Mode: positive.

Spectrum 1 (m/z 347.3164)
345.3170/5.8|285.2502/5.2|259.0871/10.4|242.2547/8.5|195.0443/6.4|174.0899/7.9|161.1381/5.2|153.0807/6.7|152.0980/7.3|151.0978/100.0 <C6H15O4+ (loss of C14H28)>|149.1115/6.1|134.0856/8.5|133.0875/8.5|111.0655/9.1|110.0555/8.2|108.0775/6.7|107.0880/7.9|107.0698/22.6 <C4H11O3+>|99.1173/8.2 <C7H15+>|89.0591/86.6|85.1019/15.2 <C6H13+>
Annotation?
Tentatively 2-[2-(2-tetradecoxyethoxy)ethoxy]ethanol, CCCCCCCCCCCCCCOCCOCCOCCO or a related isomer (C20H42O4, [M+H]+). Likely class: Organooxygen compounds. This scan alone may not settle the call. Confidence 0.58. Eluted at 441 s.
Candidates for C20H42O4 [M+H]+, with the chance of each: 2-[2-(2-tetradecoxyethoxy)ethoxy]ethanol, CCCCCCCCCCCCCCOCCOCCOCCO (0.58); not listed (0.42)

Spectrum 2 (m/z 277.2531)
277.2522/100.0 <precursor>|233.1286/5.5|197.0624/6.1|177.0713/6.3|119.0857/11.3 <C9H11+ (loss of C10H22O)>|106.0733/4.6|96.0879/4.8|96.0500/6.1|95.0874/5.2|95.0492/44.9 <C6H7O+ (loss of C13H26)>
Identity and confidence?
Ion C19H33O+, likely [M+H]+ of C19H32O; structure open. This scan alone may not settle the call. Confidence 0.74. Eluted at 441 s.
Candidates for C19H32O [M+H]+, with the chance of each: 5alpha-Androstan-3beta-ol, CC12CCCC1C1CCC3CC(O)CCC3(C)C1CC2 (0.11); 1-methoxyoctadeca-1,9,12,15-tetraene, CCC=CCC=CCC=CCCCCCCC=COC (0.03); not listed (0.86)

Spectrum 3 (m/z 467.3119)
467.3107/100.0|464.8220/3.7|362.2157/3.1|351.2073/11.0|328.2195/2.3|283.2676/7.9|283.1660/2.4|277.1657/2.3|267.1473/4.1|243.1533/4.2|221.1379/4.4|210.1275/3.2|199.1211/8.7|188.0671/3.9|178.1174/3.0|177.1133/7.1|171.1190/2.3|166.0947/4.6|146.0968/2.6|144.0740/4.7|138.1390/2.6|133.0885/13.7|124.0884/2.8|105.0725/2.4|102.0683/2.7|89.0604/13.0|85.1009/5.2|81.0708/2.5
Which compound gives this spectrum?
Small ions: 146.0968 C10H12N+, 89.0604 C4H9O2+, 85.1009 C6H13+, 81.0708 C6H9+. Formula: undetermined. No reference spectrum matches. Eluted at 443 s.

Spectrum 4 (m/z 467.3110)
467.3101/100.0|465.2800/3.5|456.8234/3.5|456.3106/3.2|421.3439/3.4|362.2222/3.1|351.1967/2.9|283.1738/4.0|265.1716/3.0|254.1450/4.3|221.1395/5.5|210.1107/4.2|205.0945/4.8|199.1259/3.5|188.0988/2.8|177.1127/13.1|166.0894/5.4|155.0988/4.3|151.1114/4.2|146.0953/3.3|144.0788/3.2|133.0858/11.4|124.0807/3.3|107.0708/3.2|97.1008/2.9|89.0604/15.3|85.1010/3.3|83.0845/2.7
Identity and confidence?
Small ions: 107.0708 C4H11O3+, 97.1008 C7H13+, 89.0604 C4H9O2+, 85.1010 C6H13+. Formula: undetermined. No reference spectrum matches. Eluted at 444 s.

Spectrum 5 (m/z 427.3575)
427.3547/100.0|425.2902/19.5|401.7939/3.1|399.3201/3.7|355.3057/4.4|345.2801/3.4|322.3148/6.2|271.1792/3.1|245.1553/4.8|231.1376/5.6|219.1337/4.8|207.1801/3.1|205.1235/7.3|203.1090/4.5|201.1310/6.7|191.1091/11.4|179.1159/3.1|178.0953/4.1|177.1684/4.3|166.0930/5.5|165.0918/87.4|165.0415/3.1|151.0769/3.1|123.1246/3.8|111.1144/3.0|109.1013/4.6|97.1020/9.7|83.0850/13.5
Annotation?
Tentative formulas, best first: C29H47O2+, score 0.70. Assuming C29H47O2+: fragments: 245.1553 C16H21O2+, 231.1376 C15H19O2+, 205.1235 C13H17O2+, 165.0918 C10H13O2+, 109.1013 C8H13+, 97.1020 C7H13+, 83.0850 C6H11+. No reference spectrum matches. Eluted at 446 s.

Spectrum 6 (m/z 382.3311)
382.3325/16.2 <precursor>|380.3087/3.8|379.9977/2.8|376.0717/4.5|359.3239/4.3|338.3266/4.1|338.0152/3.3|336.3292/9.3|322.3073/3.0|285.2663/3.1|263.1080/3.1|261.2533/3.3|247.2475/4.3|239.2447/4.8|200.1563/5.5|120.0790/6.1|118.0863/100.0 <C5H12NO2+>|97.0610/5.0|84.0825/3.1|81.0686/4.8
What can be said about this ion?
Tentatively the lipid FA 18:1 amide of valine (C23H43NO3, [M+H]+). This scan alone may not settle the call. Confidence 0.69. Eluted at 447 s.

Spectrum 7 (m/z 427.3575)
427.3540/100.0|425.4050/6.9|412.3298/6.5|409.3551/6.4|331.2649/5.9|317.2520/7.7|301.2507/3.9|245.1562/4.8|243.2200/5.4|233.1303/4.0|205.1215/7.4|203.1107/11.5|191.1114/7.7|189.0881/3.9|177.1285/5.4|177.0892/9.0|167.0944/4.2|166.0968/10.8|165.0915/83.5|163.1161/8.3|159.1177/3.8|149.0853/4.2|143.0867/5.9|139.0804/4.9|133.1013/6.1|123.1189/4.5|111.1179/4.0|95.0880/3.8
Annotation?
Small ions: 143.0867 C11H11+, 133.1013 C10H13+. Tentative formulas, best first: C29H47O2+, score 0.38. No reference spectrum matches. Eluted at 447 s.

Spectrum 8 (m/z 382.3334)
382.3311/32.9 <precursor>|380.3194/5.7|365.3217/12.0|364.3175/6.3|359.3333/3.8|336.3252/25.0 <C22H42NO+ (loss of CH2O2)>|335.3141/4.5|317.3566/6.2|266.2527/3.3|265.2512/6.7|247.2380/9.4|229.2159/5.8 <C14H29O2+ (loss of C9H15NO)>|206.0043/3.8|175.0562/3.4|150.1289/3.4|149.1318/4.6|145.0418/4.6|135.1188/14.9|131.0873/4.5|121.1047/3.4|119.0900/13.0|118.0862/100.0 <C5H12NO2+>|118.0644/6.3 <C8H8N+>|115.1147/7.5|109.1005/9.6 <C8H13+>|97.1010/5.1 <C7H13+>|83.0817/3.6|81.0687/5.0
What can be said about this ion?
Tentatively the lipid FA 18:1 amide of valine (C23H43NO3, [M+H]+). This scan alone may not settle the call. Confidence 0.69. Eluted at 447 s.

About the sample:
Species: Homo sapiens
Mass spectrometer: maXis
Study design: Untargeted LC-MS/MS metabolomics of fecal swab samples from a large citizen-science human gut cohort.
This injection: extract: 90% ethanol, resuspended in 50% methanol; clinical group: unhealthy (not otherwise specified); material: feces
Project: AmericanGut3K dataset
Tags: Fecal
MassIVE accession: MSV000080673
